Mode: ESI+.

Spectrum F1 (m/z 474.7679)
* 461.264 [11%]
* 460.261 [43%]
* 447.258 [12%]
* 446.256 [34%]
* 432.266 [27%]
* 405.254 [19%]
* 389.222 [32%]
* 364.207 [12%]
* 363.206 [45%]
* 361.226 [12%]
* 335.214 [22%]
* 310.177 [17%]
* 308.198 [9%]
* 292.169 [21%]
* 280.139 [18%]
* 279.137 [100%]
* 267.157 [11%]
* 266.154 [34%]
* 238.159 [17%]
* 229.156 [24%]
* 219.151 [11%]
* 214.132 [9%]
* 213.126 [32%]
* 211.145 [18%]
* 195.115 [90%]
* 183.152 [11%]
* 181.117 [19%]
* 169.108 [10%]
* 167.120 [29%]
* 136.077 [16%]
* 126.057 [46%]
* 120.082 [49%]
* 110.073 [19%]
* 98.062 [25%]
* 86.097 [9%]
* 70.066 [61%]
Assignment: Small ions: 167.120 C9H15N2O+, 120.082 C8H10N+, 98.062 C5H8NO+, 86.097 C5H12N+, 70.066 C4H8N+. Possible markers: 120.082 (phenylalanine immonium), 70.066 (proline immonium). Retention 205 s.

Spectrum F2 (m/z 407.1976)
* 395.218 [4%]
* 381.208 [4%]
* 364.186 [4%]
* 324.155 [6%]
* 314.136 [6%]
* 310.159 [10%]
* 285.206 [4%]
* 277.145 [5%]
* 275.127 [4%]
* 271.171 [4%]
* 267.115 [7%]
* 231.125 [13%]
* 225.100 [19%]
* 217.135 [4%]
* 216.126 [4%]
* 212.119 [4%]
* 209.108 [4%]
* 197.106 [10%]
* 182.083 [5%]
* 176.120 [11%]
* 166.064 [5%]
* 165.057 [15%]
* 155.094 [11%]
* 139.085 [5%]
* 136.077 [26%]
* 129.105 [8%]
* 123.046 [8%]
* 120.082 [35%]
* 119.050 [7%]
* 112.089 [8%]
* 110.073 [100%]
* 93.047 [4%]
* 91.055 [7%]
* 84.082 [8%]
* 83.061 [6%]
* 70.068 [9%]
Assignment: Best ion formula, uncertain: C16H31N4O6S+. The call may need more than this one scan. (p = 0.59). Retention 213 s.
Assigned peaks: m/z 83.061 C4H7N2+; m/z 84.082 C5H10N+; m/z 91.055 C7H7+; m/z 110.073 C5H8N3+; m/z 119.050 C8H7O+; m/z 120.082 C8H10N+; m/z 136.077 C8H10NO+; m/z 155.094 C6H11N4O+; m/z 176.120 C10H14N3+; m/z 182.083 C9H12NO3+; m/z 212.119 C13H14N3+; m/z 216.126 C10H18NO4+; m/z 217.135 C13H17N2O+; m/z 225.100 C9H13N4O3+; m/z 231.125 C11H19O5+; m/z 275.127 C11H19N2O6+; m/z 310.159 C15H24N3O2S+ (CH7NO4 lost); m/z 314.136 C13H20N3O6+ (C3H11NS lost); m/z 324.155 C15H22N3O5+ (CH9NOS lost)
Chance of each structure for C16H30N4O6S [M+H]+: 0.33 Lys-Glu-Met, CSCCC(NC(=O)C(CCC(=O)O)NC(=O)C(N)CCCCN)C(=O)O; 0.67 something else

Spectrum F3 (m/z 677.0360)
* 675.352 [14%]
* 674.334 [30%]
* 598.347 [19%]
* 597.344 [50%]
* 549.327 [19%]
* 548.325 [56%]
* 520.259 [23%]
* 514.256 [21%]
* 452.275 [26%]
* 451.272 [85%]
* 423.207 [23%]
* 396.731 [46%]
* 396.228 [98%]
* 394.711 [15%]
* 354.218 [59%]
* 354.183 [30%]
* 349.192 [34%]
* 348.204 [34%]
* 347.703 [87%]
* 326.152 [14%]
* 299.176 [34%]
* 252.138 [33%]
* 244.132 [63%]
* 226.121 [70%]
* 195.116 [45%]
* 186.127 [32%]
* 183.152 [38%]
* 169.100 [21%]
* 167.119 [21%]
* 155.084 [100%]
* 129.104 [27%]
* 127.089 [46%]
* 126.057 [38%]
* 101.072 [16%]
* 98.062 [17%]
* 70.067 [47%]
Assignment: Small ions: 127.089 C6H11N2O+, 126.057 C6H8NO2+, 101.072 C4H9N2O+, 98.062 C5H8NO+, 70.067 C4H8N+. Possible markers: 70.067 (proline immonium). Retention 183 s.

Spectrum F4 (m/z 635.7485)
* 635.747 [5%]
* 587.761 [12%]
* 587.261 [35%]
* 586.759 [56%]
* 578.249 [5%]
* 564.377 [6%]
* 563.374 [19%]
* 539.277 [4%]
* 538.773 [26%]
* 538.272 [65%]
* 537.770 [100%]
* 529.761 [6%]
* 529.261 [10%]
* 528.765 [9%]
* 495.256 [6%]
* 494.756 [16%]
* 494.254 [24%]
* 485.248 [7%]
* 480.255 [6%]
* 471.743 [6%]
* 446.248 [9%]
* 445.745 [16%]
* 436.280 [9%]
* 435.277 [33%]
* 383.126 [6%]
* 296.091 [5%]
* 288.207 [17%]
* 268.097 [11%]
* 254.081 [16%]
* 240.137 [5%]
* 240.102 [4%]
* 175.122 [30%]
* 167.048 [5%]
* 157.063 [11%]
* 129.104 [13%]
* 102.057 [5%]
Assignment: Neutral losses: H3PO4 to 537.770. Small ions: 129.104 C6H13N2O+. Retention 188 s.

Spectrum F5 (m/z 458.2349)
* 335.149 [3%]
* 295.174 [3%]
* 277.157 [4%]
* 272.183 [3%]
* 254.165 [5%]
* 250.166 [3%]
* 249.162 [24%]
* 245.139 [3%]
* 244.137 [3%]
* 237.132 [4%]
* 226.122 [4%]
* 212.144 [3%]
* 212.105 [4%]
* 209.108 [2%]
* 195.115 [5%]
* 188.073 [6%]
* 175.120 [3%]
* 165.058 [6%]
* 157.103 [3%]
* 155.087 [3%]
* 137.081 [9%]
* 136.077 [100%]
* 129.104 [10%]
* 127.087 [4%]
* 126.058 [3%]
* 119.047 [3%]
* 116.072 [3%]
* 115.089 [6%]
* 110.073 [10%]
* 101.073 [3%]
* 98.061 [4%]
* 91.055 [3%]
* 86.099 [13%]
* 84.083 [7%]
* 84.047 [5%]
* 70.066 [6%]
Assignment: C24H32N3O6+; most likely C24H31N3O6 as [M+H]+. No structure assigned. A better scan would help confirm this. (p = 0.82). Retention 193 s.
Assigned peaks: m/z 70.066 C4H8N+; m/z 98.061 C5H8NO+; m/z 110.073 C5H8N3+; m/z 115.089 C5H11N2O+; m/z 127.087 C6H11N2O+; m/z 129.104 C6H13N2O+; m/z 136.077 C8H10NO+; m/z 188.073 C11H10NO2+; m/z 195.115 C10H15N2O2+; m/z 249.162 C14H21N2O2+; m/z 254.165 C16H20N3+; m/z 277.157 C15H21N2O3+
Chance of each structure for C24H31N3O6 [M+H]+: 0.30 Tyr-Leu-Tyr, CC(C)CC(NC(=O)C(N)Cc1ccc(O)cc1)C(=O)NC(Cc1ccc(O)cc1)C(=O)O; 0.70 something else

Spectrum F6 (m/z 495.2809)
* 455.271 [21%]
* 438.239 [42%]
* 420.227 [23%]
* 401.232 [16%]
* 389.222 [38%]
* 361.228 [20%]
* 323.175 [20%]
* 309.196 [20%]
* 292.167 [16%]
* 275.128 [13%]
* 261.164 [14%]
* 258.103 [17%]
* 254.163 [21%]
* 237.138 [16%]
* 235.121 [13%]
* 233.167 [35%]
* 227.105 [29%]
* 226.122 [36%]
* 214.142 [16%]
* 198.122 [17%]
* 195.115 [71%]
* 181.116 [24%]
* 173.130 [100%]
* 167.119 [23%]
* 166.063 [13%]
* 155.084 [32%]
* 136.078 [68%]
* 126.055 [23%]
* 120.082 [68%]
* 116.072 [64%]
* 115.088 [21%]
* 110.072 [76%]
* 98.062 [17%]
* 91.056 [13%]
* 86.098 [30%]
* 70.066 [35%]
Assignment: Small ions: 120.082 C8H10N+, 116.072 C5H10NO2+, 115.088 C5H11N2O+, 86.098 C5H12N+, 70.066 C4H8N+. Possible markers: 120.082 (phenylalanine immonium), 86.098 (leucine or isoleucine immonium), 70.066 (proline immonium). Retention 212 s.

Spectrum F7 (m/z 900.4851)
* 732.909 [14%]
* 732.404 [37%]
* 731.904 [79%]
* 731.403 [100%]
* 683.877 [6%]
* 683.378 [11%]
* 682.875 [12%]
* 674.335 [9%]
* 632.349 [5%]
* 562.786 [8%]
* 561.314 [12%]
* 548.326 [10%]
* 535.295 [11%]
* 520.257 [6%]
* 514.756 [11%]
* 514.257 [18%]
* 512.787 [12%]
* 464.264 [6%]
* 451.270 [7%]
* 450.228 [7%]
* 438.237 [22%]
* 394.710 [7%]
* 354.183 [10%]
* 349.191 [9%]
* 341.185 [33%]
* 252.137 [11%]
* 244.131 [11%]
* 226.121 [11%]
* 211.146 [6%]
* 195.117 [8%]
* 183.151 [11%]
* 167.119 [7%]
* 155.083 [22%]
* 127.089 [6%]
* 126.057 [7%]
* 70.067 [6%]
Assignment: Small ions: 70.067 C4H8N+. Retention 193 s.

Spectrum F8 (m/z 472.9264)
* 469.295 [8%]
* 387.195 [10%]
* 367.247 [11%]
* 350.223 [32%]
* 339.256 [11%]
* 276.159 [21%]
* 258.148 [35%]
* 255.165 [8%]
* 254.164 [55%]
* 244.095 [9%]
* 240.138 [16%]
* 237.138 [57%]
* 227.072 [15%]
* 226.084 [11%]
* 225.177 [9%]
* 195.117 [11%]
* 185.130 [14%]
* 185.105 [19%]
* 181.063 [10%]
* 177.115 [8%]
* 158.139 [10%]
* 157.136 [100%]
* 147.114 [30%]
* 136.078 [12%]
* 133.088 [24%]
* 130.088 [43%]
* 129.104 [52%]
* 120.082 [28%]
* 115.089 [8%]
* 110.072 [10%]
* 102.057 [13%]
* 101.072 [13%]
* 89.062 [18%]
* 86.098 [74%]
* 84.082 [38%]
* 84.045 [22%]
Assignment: Small ions: 157.136 C8H17N2O+, 120.082 C8H10N+, 102.057 C4H8NO2+, 101.072 C4H9N2O+, 89.062 C4H9O2+, 86.098 C5H12N+, 84.082 C5H10N+, 84.045 C4H6NO+. Possible markers: 120.082 (phenylalanine immonium), 89.062 (polyethylene glycol unit), 86.098 (leucine or isoleucine immonium). Retention 199 s.

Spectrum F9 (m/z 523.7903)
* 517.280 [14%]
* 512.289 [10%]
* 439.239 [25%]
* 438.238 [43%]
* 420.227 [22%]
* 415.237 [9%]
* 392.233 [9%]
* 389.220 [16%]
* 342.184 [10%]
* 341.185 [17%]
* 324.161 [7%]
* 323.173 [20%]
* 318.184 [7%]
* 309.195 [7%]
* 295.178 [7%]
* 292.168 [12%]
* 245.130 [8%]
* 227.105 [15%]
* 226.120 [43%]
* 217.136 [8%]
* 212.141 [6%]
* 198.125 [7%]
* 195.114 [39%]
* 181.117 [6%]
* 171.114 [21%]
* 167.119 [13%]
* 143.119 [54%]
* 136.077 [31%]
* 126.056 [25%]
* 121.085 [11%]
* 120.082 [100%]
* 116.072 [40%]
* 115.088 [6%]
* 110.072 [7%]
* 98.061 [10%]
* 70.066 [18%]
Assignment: Small ions: 120.082 C8H10N+, 116.072 C5H10NO2+, 115.088 C5H11N2O+, 70.066 C4H8N+. Possible markers: 120.082 (phenylalanine immonium), 70.066 (proline immonium). Retention 224 s.

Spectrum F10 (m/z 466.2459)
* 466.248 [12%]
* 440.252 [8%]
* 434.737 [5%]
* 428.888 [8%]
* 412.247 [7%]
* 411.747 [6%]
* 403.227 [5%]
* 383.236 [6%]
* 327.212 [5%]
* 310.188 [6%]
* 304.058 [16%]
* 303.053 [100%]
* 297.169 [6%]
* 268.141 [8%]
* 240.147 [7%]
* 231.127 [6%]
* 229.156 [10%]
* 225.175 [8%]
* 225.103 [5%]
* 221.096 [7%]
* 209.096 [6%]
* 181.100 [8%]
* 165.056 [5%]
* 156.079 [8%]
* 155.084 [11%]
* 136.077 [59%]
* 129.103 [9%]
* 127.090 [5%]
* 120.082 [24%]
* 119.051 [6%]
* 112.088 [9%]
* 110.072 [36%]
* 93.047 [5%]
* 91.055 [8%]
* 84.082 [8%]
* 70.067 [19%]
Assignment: Small ions: 91.055 C7H7+, 84.082 C5H10N+, 70.067 C4H8N+. Possible markers: 70.067 (proline immonium). Retention 209 s.

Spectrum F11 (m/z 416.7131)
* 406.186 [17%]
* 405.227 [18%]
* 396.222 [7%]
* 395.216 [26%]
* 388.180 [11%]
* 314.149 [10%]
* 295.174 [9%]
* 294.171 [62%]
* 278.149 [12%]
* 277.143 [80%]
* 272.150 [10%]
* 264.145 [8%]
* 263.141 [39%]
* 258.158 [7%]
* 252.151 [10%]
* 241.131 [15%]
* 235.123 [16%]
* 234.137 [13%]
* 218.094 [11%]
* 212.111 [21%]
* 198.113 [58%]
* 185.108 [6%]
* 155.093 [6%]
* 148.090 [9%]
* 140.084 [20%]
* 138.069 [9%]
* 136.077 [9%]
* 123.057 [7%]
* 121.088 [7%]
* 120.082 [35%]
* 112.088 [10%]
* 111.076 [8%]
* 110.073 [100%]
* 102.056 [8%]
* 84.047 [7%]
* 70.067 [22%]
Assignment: Small ions: 120.082 C8H10N+, 102.056 C4H8NO2+, 70.067 C4H8N+. Possible markers: 120.082 (phenylalanine immonium), 70.067 (proline immonium). Retention 205 s.

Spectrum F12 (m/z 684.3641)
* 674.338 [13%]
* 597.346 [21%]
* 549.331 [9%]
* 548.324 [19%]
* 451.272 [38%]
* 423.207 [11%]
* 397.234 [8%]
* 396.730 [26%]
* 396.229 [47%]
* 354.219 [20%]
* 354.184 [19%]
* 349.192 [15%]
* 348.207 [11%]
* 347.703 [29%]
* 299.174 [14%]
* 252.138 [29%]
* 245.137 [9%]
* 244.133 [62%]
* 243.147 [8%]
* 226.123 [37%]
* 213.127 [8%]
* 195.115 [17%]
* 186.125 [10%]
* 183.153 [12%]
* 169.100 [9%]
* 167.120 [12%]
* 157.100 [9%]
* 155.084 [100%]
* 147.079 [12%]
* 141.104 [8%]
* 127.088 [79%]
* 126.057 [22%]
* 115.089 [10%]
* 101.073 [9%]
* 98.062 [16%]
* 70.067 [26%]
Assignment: Small ions: 167.120 C9H15N2O+, 126.057 C6H8NO2+, 115.089 C5H11N2O+, 101.073 C4H9N2O+, 98.062 C5H8NO+, 70.067 C4H8N+. Possible markers: 70.067 (proline immonium). Retention 183 s.

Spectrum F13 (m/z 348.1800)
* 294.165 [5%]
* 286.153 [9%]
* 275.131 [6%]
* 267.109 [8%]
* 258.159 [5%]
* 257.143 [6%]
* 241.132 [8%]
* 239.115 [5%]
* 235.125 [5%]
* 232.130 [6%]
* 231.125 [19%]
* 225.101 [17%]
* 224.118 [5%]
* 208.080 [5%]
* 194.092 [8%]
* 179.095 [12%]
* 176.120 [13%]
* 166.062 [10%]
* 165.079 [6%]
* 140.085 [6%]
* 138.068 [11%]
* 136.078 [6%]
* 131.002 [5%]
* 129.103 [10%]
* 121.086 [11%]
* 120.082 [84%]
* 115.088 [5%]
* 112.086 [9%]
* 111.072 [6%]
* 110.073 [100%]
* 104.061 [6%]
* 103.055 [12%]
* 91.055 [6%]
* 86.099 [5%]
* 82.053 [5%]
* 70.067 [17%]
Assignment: Best ion formula, uncertain: C14H26N3O7+. The call may need more than this one scan. (p = 0.62). Retention 216 s.
Assigned peaks: m/z 70.067 C4H8N+; m/z 91.055 C7H7+; m/z 103.055 C8H7+; m/z 110.073 C5H8N3+; m/z 112.086 C5H10N3+; m/z 115.088 C5H11N2O+; m/z 120.082 C8H10N+; m/z 129.103 C6H13N2O+; m/z 136.078 C8H10NO+; m/z 166.062 C7H8N3O2+; m/z 176.120 C10H14N3+; m/z 231.125 C11H19O5+; m/z 239.115 C9H19O7+; m/z 294.165 C11H24N3O6+ (C3H2O lost)

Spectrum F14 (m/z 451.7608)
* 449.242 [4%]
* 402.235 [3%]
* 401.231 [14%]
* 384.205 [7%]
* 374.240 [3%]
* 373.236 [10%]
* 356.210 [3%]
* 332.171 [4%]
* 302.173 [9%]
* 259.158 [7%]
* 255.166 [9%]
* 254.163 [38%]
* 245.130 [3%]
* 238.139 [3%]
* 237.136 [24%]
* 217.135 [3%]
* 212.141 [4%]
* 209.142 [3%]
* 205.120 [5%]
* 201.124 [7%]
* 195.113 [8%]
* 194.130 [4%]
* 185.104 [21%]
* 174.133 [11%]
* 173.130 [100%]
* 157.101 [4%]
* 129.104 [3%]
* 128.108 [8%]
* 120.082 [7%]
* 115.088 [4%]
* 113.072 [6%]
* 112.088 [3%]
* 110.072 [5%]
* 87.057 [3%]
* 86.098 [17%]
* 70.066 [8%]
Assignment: Small ions: 120.082 C8H10N+, 113.072 C5H9N2O+, 86.098 C5H12N+, 70.066 C4H8N+. Possible markers: 86.098 (leucine or isoleucine immonium). Retention 221 s.

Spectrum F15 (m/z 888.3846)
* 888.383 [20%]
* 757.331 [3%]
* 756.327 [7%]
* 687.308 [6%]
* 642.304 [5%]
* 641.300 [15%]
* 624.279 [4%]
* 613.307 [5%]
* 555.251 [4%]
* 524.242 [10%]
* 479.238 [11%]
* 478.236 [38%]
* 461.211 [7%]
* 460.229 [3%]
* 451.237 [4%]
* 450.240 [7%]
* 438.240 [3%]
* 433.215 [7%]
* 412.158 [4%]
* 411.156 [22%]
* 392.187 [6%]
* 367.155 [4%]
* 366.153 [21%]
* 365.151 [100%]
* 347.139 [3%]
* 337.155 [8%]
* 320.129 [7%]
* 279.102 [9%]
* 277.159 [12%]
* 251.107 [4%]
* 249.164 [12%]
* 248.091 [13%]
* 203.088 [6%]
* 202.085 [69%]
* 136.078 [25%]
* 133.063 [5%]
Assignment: C39H54N9O15+; most likely C39H53N9O15 as [M+H]+. No structure assigned. (p = 0.83). Retention 186 s.
Assigned peaks: m/z 133.063 C4H9N2O3+; m/z 136.078 C8H10NO+; m/z 249.164 C19H21+; m/z 888.383 C39H54N9O15+ precursor
Chance of each structure for C39H53N9O15 [M+H]+: 0.15 CC(C)CC(NC(=O)C(Cc1ccc(O)cc1)NC(=O)C(CC(N)=O)NC(=O)C(N)CO)C(=O)NC(Cc1ccc(O)cc1)C(=O)NC(CC(=O)O)C(=O)NC(CC(N)=O)C(=O)O (in silico); 0.85 something else

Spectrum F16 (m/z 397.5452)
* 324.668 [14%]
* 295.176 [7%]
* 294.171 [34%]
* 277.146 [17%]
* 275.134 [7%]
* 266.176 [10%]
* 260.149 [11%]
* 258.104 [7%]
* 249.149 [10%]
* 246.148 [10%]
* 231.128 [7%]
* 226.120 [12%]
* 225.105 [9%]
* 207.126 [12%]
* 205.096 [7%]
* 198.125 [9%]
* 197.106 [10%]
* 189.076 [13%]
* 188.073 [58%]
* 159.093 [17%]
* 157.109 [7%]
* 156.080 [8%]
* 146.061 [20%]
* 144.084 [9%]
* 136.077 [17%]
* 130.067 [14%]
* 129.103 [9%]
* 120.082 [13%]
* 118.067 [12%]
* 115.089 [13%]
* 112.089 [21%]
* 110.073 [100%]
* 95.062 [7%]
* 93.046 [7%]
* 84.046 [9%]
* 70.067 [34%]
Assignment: Small ions: 120.082 C8H10N+, 95.062 C5H7N2+, 84.046 C4H6NO+, 70.067 C4H8N+. Possible markers: 70.067 (proline immonium). Retention 199 s.

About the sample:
Sample origin: Homo sapiens
Mass spectrometer: maXis
Preparation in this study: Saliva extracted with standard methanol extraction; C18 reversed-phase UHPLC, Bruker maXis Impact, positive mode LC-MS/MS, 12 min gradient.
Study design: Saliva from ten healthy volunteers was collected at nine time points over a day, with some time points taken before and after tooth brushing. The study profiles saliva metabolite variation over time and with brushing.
Material: saliva
Time: time point 7
Extract: methanol
Study: SEED - Saliva Metabolomics
